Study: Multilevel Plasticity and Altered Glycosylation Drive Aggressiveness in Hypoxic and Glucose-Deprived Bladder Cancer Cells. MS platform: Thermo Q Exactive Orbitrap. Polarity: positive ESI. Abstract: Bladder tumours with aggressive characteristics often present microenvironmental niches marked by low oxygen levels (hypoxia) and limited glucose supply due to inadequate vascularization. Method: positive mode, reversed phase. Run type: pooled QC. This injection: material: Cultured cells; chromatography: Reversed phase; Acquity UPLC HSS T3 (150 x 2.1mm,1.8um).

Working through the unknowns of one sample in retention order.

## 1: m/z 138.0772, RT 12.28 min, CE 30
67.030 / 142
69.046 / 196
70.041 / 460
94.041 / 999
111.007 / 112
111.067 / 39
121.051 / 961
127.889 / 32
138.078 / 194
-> Likely formula C5H7N5 ([M+H]+, ion C5H8N5+). The spectrum may be mixed.
Annotated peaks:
  m/z 138.078 precursor
  m/z 121.051 C5H5N4+ (NH3 lost)
  m/z 94.041 C4H4N3+ (CH4N2 lost)
  m/z 69.046 C3H5N2+ (C2H3N3 lost)
  m/z 67.030 C3H3N2+ (C2H5N3 lost)

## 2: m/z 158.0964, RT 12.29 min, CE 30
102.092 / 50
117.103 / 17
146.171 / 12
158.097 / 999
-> Best ion formula, uncertain: C11H12N+. A better scan would help confirm this.

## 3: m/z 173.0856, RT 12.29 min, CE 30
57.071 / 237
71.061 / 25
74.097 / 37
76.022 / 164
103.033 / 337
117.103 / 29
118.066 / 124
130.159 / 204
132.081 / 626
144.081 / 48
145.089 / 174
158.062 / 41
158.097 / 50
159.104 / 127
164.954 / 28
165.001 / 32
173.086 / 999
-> Best ion formula, uncertain: C6H13N4S+. The spectrum may be mixed.

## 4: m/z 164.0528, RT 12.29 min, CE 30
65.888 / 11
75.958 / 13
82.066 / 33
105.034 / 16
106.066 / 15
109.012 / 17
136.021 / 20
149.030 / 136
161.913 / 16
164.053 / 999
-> Likely formula C9H9NS ([M+H]+, ion C9H10NS+).
Annotated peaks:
  m/z 164.053 precursor
  m/z 149.030 C8H7NS+•
  m/z 136.021 C7H6NS+ (C2H4 lost)
  m/z 109.012 C6H5S+ (C3H5N lost)
  m/z 106.066 C7H8N+ (C2H2S lost)
  m/z 82.066 C5H8N+ (C4H2S lost)
Chance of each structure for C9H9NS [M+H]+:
  0.43 2-ethyl-1,3-benzothiazole, CCc1nc2ccccc2s1
  0.57 other

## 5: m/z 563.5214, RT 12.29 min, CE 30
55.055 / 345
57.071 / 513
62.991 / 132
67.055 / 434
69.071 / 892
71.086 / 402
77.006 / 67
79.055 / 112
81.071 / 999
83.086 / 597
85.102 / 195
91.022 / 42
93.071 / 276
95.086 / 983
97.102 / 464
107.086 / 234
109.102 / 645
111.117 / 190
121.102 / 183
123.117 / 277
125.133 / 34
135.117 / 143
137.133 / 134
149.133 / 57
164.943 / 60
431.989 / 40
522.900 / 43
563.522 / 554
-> Low-mass fragments fit 149.133 C11H17+, 137.133 C10H17+, 135.117 C10H15+, 123.117 C9H15+, 121.102 C9H13+, 111.117 C8H15+, 109.102 C8H13+, 107.086 C8H11+, 97.102 C7H13+, 95.086 C7H11+, 93.071 C7H9+, 85.102 C6H13+, 83.086 C6H11+, 81.071 C6H9+, 79.055 C6H7+, 71.086 C5H11+, 69.071 C5H9+, 67.055 C5H7+, 57.071 C4H9+, 55.055 C4H7+. Ranked ion formulas (unconfirmed): C37H71OS+ 0.42.

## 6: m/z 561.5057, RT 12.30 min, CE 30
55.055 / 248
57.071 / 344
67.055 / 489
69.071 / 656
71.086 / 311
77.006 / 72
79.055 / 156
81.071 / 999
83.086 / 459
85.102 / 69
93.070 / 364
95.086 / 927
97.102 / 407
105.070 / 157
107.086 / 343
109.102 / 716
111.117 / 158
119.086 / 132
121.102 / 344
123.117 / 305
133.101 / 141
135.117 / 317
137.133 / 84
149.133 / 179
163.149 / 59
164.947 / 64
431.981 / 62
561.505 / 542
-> Low-mass fragments fit 163.149 C12H19+, 149.133 C11H17+, 137.133 C10H17+, 135.117 C10H15+, 133.101 C10H13+, 123.117 C9H15+, 121.102 C9H13+, 119.086 C9H11+, 111.117 C8H15+, 109.102 C8H13+, 107.086 C8H11+, 105.070 C8H9+, 97.102 C7H13+, 95.086 C7H11+, 93.070 C7H9+, 85.102 C6H13+, 83.086 C6H11+, 81.071 C6H9+, 79.055 C6H7+, 71.086 C5H11+, 69.071 C5H9+, 67.055 C5H7+, 57.071 C4H9+, 55.055 C4H7+. Ranked ion formulas (unconfirmed): C37H69OS+ 0.42.

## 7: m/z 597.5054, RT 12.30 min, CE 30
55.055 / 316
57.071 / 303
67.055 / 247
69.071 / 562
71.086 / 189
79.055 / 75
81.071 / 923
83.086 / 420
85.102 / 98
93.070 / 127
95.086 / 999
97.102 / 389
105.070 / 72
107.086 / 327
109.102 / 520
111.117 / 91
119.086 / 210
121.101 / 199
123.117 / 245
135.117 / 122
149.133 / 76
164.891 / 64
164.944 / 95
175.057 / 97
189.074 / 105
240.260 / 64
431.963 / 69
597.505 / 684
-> Low-mass fragments fit 149.133 C11H17+, 135.117 C10H15+, 123.117 C9H15+, 121.101 C9H13+, 119.086 C9H11+, 111.117 C8H15+, 109.102 C8H13+, 107.086 C8H11+, 105.070 C8H9+, 97.102 C7H13+, 95.086 C7H11+, 93.070 C7H9+, 85.102 C6H13+, 83.086 C6H11+, 81.071 C6H9+, 79.055 C6H7+, 71.086 C5H11+, 69.071 C5H9+, 67.055 C5H7+, 57.071 C4H9+, 55.055 C4H7+.

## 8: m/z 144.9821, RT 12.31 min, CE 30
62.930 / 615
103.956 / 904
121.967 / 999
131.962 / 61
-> Likely inorganic or metal-containing ion.

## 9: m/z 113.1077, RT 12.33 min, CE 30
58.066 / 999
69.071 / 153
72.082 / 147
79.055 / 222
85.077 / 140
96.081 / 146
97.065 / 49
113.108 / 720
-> Likely formula C6H12N2 ([M+H]+, ion C6H13N2+).
Annotated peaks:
  m/z 113.108 precursor
  m/z 96.081 C6H10N+ (NH3 lost)
  m/z 85.077 C4H9N2+ (C2H4 lost)
  m/z 72.082 C4H10N+ (C2H3N lost)
  m/z 69.071 C5H9+ (CH4N2 lost)
  m/z 58.066 C3H8N+ (C3H5N lost)

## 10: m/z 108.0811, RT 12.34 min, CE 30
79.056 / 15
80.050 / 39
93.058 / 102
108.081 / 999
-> Best ion formula, uncertain: C7H10N+.
Annotated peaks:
  m/z 108.081 precursor
  m/z 93.058 C6H7N+•
  m/z 80.050 C5H6N+ (C2H4 lost)
Chance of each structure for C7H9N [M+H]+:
  0.07 3-ethylpyridine, CCc1cccnc1
  0.07 2,4-Lutidine, Cc1ccnc(C)c1
  0.06 4-Methylaniline, Cc1ccc(N)cc1
  0.80 other

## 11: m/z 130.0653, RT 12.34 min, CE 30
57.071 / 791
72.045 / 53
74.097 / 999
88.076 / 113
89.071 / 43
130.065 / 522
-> Low-mass fragments fit 57.071 C4H9+. The spectrum may be mixed.

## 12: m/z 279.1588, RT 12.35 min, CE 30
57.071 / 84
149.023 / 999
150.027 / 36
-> [M+H]+ of C16H22O4; a weak lead is Dibutyl phthalate, CCCCOC(=O)c1ccccc1C(=O)OCCCC or something close to it. Likely class: Benzene and substituted derivatives.
Annotated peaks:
  m/z 149.023 C8H5O3+ (C8H18O lost)
  m/z 57.071 C4H9+
Chance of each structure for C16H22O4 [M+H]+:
  0.68 Dibutyl phthalate, CCCCOC(=O)c1ccccc1C(=O)OCCCC
  0.09 Diisobutyl phthalate, CC(C)COC(=O)c1ccccc1C(=O)OCC(C)C
  0.23 other

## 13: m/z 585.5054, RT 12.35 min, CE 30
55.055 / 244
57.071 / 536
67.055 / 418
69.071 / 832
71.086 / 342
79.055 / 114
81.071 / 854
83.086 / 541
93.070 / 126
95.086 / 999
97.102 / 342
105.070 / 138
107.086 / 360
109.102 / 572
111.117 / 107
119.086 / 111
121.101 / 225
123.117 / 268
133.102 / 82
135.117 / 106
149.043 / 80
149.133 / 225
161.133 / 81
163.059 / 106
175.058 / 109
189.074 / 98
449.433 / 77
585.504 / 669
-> Low-mass fragments fit 161.133 C12H17+, 149.133 C11H17+, 135.117 C10H15+, 133.102 C10H13+, 123.117 C9H15+, 121.101 C9H13+, 119.086 C9H11+, 111.117 C8H15+, 109.102 C8H13+, 107.086 C8H11+, 105.070 C8H9+, 97.102 C7H13+, 95.086 C7H11+, 93.070 C7H9+, 83.086 C6H11+, 81.071 C6H9+, 79.055 C6H7+, 71.086 C5H11+, 69.071 C5H9+, 67.055 C5H7+, 55.055 C4H7+.

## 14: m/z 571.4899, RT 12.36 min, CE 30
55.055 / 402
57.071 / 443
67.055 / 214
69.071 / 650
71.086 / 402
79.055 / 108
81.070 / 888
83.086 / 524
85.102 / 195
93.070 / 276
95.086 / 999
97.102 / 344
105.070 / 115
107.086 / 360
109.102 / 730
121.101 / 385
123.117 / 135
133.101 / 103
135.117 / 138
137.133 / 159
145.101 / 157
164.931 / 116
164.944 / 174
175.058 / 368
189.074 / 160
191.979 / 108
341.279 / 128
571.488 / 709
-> Low-mass fragments fit 137.133 C10H17+, 135.117 C10H15+, 133.101 C10H13+, 123.117 C9H15+, 121.101 C9H13+, 109.102 C8H13+, 107.086 C8H11+, 105.070 C8H9+, 97.102 C7H13+, 95.086 C7H11+, 93.070 C7H9+, 85.102 C6H13+, 83.086 C6H11+, 81.070 C6H9+, 79.055 C6H7+, 71.086 C5H11+, 69.071 C5H9+, 67.055 C5H7+, 57.071 C4H9+, 55.055 C4H7+.

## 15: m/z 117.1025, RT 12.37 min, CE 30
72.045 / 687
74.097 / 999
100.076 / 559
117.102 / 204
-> [M+H]+ of C5H12N2O, probably 1,1-diethylurea, CCN(CC)C(N)=O.
Annotated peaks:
  m/z 117.102 precursor
  m/z 100.076 C5H10NO+ (NH3 lost)
  m/z 74.097 C4H12N+ (HNCO lost)
  m/z 72.045 C3H6NO+ (C2H7N lost)
Chance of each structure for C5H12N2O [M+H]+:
  0.75 1,1-diethylurea, CCN(CC)C(N)=O
  0.25 other

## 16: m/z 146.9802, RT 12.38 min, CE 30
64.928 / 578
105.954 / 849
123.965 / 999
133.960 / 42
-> Likely inorganic or metal-containing ion.

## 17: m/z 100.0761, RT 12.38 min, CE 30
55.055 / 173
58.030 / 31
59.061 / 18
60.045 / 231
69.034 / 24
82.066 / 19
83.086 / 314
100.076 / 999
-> Best ion formula, uncertain: C5H10NO+. The spectrum may be mixed.
Annotated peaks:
  m/z 100.076 precursor
  m/z 82.066 C5H8N+ (H2O lost)
  m/z 69.034 C4H5O+ (CH5N lost)
  m/z 60.045 C2H6NO+ (C3H4 lost)
  m/z 58.030 C2H4NO+ (C3H6 lost)
  m/z 55.055 C4H7+ (CH3NO lost)

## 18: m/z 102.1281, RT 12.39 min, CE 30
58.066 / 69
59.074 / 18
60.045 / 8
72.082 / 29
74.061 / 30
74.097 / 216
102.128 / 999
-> [M+H]+ of C6H15N, probably Triethylamine, CCN(CC)CC. Likely class: Organonitrogen compounds.
Annotated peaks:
  m/z 102.128 precursor
  m/z 74.097 C4H12N+ (C2H4 lost)
  m/z 72.082 C4H10N+ (C2H6 lost)
  m/z 58.066 C3H8N+ (C3H8 lost)
Chance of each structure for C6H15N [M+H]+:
  0.76 Triethylamine, CCN(CC)CC
  0.24 other

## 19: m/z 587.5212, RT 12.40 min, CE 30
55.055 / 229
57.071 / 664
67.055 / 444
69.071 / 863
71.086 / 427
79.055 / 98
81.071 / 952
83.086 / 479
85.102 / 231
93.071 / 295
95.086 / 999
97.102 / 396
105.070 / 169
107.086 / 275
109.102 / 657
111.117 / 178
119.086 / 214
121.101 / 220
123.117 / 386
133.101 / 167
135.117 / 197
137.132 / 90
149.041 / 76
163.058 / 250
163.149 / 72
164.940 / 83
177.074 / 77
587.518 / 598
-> Low-mass fragments fit 163.149 C12H19+, 135.117 C10H15+, 123.117 C9H15+, 121.101 C9H13+, 119.086 C9H11+, 111.117 C8H15+, 109.102 C8H13+, 107.086 C8H11+, 105.070 C8H9+, 97.102 C7H13+, 95.086 C7H11+, 93.071 C7H9+, 85.102 C6H13+, 83.086 C6H11+, 81.071 C6H9+, 79.055 C6H7+, 71.086 C5H11+, 69.071 C5H9+, 67.055 C5H7+, 57.071 C4H9+, 55.055 C4H7+. Ranked ion formulas (unconfirmed): C39H71OS+ 0.36.
